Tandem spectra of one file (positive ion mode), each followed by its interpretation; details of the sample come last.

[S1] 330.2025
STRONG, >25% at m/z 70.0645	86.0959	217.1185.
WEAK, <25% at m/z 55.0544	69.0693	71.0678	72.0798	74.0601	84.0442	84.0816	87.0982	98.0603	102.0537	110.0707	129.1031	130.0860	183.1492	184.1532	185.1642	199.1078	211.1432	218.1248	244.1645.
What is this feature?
Tentatively Ile-Pro-Thr, CCC(C)C(N)C(=O)N1CCCC1C(=O)NC(C(=O)O)C(C)O or a related isomer (C15H27N3O5, [M+H]+). Class: Carboxylic acids and derivatives. Confidence 0.61. RT 6.2 min.
Structure candidates for C15H27N3O5 [M+H]+, most likely first: Ile-Pro-Thr, CCC(C)C(N)C(=O)N1CCCC1C(=O)NC(C(=O)O)C(C)O: 61% | Leu-Pro-Thr, CC(C)CC(N)C(=O)N1CCCC1C(=O)NC(C(=O)O)C(C)O: 12% | something else: 27%
Assigned peaks: 70.0645 C4H8N+ | 86.0959 C5H12N+ | 211.1432 C11H19N2O2+ | 217.1185 C9H17N2O4+

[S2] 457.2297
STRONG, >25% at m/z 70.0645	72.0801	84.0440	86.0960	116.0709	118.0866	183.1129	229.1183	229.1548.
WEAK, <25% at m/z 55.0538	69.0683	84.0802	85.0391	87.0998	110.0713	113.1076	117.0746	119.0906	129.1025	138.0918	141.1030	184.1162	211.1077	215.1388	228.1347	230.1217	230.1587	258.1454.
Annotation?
Best ion formula, uncertain: C20H33N4O8+. Confidence 0.58. RT 6.2 min.
Assigned peaks: 70.0645 C4H8N+ | 72.0801 C4H10N+ | 84.0440 C4H6NO+ | 84.0802 C5H10N+ | 85.0391 C3H5N2O+ | 86.0960 C5H12N+ | 110.0713 C5H8N3+ | 116.0709 C5H10NO2+ | 118.0866 C5H12NO2+ | 183.1129 C9H15N2O2+ | 211.1077 C10H15N2O3+ | 228.1347 C10H18N3O3+ | 229.1183 C10H17N2O4+ | 229.1548 C11H21N2O3+

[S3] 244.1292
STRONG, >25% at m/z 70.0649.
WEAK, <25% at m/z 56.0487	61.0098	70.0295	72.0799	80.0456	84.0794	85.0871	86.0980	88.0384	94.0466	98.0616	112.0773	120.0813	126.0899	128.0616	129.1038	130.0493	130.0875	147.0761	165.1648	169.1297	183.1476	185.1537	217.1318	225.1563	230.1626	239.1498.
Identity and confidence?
C10H18N3O4+; most likely C10H17N3O4 as [M+H]+. No structure assigned. Class: Carboxylic acids and derivatives. Confidence 0.78. RT 6.2 min.
Structure candidates for C10H17N3O4 [M+H]+, most likely first: Pro-Gly-Ala, CC(NC(=O)CNC(=O)C1CCCN1)C(=O)O: 10% | Pro-Gln, NC(=O)CCC(NC(=O)C1CCCN1)C(=O)O: 9% | COC(=O)C(CC(N)=O)NC(=O)C1CCCN1 (in silico): 4% | something else: 77%
Assigned peaks: 56.0487 C3H6N+ | 70.0295 C3H4NO+ | 70.0649 C4H8N+ | 72.0799 C4H10N+ | 88.0384 C3H6NO2+ | 120.0813 C8H10N+ | 130.0493 C5H8NO3+ | 147.0761 C5H11N2O3+ (loss of C5H7NO)

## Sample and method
Species: Pseudomonas aeruginosa
MS platform: timsTOF Pro
This injection: material: bacterial cell pellet; extract: methanol; method: reversed-phase C18 LC-MS, ESI positive, timsTOF Pro; medium: LB medium; strain: isolate MHH17546; time: grown to OD600 about 2
Project: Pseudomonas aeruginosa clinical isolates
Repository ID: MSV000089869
